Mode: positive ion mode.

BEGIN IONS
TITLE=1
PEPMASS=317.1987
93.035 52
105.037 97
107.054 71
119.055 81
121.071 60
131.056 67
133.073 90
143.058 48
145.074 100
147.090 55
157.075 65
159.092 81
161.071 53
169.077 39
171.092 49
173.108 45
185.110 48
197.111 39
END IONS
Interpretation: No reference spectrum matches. No formula scored well. Small ions: 171.092 C11H11N2+, 157.075 C10H9N2+. tR 187 s.

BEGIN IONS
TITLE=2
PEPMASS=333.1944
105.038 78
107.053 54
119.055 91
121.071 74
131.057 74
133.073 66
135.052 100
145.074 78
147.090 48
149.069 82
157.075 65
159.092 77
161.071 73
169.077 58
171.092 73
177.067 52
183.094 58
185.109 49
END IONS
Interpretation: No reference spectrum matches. No formula scored well. Small ions: 171.092 C11H11N2+. tR 172 s.

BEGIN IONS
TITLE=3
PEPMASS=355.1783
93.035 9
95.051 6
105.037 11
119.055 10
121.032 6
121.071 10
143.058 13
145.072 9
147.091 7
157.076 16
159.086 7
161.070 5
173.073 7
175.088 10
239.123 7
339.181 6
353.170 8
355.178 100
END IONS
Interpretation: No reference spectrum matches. No formula scored well. Small ions: 157.076 C10H9N2+. tR 171 s.

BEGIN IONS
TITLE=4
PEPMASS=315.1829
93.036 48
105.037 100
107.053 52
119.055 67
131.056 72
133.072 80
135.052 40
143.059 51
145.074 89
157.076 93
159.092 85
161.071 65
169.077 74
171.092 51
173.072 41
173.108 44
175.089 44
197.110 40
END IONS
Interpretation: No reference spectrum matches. No formula scored well. Small ions: 171.092 C11H11N2+, 157.076 C10H9N2+. tR 173 s.

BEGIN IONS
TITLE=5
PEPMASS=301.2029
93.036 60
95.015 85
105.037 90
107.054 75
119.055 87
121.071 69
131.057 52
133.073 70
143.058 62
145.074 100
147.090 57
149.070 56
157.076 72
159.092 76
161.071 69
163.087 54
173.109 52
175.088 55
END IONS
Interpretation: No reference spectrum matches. No formula scored well. Small ions: 157.076 C10H9N2+. tR 172 s.

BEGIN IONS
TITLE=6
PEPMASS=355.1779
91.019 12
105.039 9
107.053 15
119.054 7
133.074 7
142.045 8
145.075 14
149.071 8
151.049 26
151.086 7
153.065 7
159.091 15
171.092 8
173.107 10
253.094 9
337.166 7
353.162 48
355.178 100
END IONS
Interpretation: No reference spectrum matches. No formula scored well. Precursor loses H2O to 337.166. tR 175 s.

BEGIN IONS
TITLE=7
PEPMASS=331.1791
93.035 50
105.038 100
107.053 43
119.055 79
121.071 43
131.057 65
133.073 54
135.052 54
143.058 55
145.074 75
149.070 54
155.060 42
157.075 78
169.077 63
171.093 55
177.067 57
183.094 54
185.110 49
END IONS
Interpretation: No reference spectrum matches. No formula scored well. Small ions: 169.077 C11H9N2+. tR 185 s.

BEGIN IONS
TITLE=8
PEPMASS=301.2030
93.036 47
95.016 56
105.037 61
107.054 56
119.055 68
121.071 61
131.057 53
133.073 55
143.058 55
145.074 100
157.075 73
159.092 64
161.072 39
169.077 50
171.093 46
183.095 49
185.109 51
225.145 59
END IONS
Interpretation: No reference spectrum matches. No formula scored well. Small ions: 157.075 C10H9N2+. tR 188 s.

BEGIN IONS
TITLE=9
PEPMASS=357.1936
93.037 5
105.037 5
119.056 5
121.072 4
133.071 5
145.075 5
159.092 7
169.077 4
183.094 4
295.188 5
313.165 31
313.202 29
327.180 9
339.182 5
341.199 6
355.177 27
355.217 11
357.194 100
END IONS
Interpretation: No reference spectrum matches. Ranked ion formulas (unconfirmed): C19H33O2S2+ (47% of fragment height). Precursor loses H2O to 339.182. tR 191 s.

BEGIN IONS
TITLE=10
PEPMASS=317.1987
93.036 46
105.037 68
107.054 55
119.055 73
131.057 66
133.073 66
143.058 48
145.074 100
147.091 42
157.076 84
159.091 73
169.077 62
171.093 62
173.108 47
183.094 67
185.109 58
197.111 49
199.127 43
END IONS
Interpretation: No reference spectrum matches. No formula scored well. Small ions: 157.076 C10H9N2+. tR 190 s.

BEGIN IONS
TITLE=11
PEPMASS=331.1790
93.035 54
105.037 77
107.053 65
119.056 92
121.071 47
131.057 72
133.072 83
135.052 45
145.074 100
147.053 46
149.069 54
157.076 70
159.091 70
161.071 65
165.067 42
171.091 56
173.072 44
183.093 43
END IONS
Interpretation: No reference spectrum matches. No formula scored well. Small ions: 171.091 C11H11N2+, 157.076 C10H9N2+. tR 180 s.

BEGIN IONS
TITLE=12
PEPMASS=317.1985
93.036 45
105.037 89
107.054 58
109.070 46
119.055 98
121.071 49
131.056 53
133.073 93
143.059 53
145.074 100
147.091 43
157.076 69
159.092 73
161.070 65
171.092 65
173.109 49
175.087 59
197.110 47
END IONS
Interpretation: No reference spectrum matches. No formula scored well. Small ions: 171.092 C11H11N2+, 157.076 C10H9N2+. tR 183 s.

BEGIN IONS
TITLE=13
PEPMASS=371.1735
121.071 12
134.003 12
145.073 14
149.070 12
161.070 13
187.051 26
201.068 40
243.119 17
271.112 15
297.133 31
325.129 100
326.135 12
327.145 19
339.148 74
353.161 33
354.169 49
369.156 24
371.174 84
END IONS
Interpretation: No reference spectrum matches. No formula scored well. Precursor loses H2O to 353.161, CH4O to 339.148. tR 177 s.

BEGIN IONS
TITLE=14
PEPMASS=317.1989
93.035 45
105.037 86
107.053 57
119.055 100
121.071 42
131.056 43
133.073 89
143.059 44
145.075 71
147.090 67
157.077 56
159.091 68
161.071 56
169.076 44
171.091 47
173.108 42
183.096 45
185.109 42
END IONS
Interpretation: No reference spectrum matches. No formula scored well. Small ions: 171.091 C11H11N2+, 169.076 C11H9N2+. tR 180 s.

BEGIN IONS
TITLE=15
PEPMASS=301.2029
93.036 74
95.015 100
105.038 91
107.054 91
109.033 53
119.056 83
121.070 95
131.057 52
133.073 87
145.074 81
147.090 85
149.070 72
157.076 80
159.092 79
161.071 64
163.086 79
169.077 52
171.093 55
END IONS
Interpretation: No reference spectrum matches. No formula scored well. Small ions: 157.076 C10H9N2+. tR 179 s.

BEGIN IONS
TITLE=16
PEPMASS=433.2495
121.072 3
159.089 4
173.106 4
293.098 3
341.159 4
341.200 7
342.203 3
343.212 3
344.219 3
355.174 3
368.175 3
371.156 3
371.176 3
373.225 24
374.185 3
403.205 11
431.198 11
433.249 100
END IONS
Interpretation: Best ion formula, uncertain: C27H33N2O3+. tR 182 s.

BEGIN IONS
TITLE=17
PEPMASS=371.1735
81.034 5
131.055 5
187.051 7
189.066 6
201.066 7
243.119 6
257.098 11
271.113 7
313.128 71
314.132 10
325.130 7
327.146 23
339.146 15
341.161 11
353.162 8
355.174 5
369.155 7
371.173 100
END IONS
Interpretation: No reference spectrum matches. No formula scored well. Precursor loses H2O to 353.162, CH4O to 339.146. Small ions: 81.034 C5H5O+. tR 172 s.

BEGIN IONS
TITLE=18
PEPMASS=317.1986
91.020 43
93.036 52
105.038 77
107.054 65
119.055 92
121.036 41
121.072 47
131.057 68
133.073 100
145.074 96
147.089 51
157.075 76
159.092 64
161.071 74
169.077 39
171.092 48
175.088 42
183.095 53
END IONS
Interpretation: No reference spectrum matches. No formula scored well. Small ions: 171.092 C11H11N2+, 169.077 C11H9N2+, 157.075 C10H9N2+. tR 181 s.

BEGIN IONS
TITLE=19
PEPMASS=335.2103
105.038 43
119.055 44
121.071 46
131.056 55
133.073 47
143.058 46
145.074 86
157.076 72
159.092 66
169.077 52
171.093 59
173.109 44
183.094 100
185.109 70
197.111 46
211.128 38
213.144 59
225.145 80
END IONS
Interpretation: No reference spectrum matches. No formula scored well. Small ions: 157.076 C10H9N2+. tR 190 s.

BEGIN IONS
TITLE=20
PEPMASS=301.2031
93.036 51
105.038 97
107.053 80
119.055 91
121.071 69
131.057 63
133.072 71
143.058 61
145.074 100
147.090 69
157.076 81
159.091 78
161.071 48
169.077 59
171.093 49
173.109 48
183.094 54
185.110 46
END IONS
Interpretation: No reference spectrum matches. No formula scored well. Small ions: 157.076 C10H9N2+. tR 193 s.

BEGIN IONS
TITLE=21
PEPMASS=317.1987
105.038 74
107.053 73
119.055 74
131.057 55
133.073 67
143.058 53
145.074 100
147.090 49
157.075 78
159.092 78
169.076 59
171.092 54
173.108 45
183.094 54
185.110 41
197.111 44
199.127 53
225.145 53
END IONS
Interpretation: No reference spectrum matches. No formula scored well. tR 189 s.

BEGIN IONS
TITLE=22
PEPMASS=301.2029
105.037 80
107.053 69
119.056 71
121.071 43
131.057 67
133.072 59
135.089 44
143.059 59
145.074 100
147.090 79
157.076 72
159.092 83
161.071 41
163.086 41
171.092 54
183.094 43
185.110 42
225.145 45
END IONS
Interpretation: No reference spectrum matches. No formula scored well. Small ions: 171.092 C11H11N2+, 157.076 C10H9N2+. tR 192 s.

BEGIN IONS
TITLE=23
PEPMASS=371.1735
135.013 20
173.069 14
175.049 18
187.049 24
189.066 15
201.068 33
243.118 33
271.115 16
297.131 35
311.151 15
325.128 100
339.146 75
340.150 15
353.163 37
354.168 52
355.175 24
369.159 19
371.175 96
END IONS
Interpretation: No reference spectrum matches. No formula scored well. Precursor loses H2O to 353.163, CH4O to 339.146, C2H4O2 to 311.151. tR 178 s.

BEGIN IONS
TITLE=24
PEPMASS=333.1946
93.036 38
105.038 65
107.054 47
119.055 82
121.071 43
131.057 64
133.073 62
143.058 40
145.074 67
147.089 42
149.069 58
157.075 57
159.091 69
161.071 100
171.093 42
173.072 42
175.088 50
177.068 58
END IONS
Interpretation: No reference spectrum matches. No formula scored well. tR 175 s.

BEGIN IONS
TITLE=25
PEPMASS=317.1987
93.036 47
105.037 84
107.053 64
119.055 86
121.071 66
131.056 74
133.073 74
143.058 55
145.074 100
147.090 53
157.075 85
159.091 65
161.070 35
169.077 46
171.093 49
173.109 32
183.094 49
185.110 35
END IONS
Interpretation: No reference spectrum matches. No formula scored well. tR 192 s.

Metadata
Source: Sarcophyton glaucum
Instrument: maXis
Preparation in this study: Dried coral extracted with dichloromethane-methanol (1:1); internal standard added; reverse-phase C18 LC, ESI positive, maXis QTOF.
Run details: method: C18 reverse phase, ESI positive, maXis; extract: dichloromethane-methanol (1:1); material: soft coral tissue, dried; genotype: clade D; latitude and longitude as deposited: 7.08 N, 134.26 E
Title: Sarcophyton coral samples from Palau
